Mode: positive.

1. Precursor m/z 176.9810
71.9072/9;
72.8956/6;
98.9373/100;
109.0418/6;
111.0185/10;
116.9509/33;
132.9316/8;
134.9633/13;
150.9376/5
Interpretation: Reads as inorganic or metal-containing ion. It comes off at 0.1 min.

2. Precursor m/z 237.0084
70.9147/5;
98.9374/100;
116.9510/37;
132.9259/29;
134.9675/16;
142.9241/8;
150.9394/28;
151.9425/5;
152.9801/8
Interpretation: Reads as inorganic or metal-containing ion. It comes off at 0.2 min.

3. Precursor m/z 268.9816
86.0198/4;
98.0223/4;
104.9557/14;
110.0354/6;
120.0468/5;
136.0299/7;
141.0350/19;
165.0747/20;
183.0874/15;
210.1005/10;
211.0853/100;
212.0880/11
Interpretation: Reads as inorganic or metal-containing ion. This scan alone may not settle the call. It comes off at 0.2 min.

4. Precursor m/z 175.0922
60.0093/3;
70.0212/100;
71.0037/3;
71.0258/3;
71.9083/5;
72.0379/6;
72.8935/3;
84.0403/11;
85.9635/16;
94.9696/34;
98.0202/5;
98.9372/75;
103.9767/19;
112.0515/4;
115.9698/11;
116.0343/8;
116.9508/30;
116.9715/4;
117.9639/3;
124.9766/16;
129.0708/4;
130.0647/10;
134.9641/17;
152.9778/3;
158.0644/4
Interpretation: Unassigned. It comes off at 0.3 min.

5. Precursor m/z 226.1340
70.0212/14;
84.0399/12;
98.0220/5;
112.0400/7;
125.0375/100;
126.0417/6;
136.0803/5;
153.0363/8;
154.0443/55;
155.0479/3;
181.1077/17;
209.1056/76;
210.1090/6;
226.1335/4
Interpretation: Best ion formula, uncertain: C14H16N3+. This scan alone may not settle the call. It comes off at 0.3 min.

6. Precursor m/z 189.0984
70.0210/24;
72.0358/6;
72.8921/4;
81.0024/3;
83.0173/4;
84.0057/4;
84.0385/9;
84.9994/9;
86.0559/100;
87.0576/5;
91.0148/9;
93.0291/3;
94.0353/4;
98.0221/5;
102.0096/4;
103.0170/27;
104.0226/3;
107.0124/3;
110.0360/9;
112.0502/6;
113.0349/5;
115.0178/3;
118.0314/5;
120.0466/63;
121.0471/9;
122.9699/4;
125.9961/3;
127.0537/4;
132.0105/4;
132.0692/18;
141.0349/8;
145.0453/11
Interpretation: Fragments with one fitting formula: 113.0349 C4H5N2O2+, 112.0502 C4H6N3O+. It comes off at 0.5 min.

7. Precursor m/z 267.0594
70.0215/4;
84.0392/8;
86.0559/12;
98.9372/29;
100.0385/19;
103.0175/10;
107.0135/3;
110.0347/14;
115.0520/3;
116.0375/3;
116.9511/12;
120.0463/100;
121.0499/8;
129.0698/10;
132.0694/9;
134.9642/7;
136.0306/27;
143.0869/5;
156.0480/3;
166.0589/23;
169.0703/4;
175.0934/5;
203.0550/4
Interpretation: Fragments with one fitting formula: 110.0347 C4H4N3O+, 100.0385 C4H6NO2+. It comes off at 0.5 min.

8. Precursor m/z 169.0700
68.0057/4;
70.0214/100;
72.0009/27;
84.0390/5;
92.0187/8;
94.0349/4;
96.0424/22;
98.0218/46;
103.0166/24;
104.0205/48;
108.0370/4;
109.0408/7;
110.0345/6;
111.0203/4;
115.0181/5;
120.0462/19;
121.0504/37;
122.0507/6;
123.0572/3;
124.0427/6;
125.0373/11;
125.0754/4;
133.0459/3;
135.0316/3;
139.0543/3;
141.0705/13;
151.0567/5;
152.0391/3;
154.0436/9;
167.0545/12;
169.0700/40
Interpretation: Fragments with one fitting formula: 110.0345 C4H4N3O+. It comes off at 0.5 min.

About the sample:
Species: Paenibacillus
MS platform: impact HD
Study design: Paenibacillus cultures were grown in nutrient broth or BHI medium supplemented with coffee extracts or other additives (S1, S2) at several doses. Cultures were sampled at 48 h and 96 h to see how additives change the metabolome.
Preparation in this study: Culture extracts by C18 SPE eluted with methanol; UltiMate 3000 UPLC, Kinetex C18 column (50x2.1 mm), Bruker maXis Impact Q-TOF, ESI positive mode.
Medium: BHI
Time: 96 h
Material: bacterial culture extract
Study: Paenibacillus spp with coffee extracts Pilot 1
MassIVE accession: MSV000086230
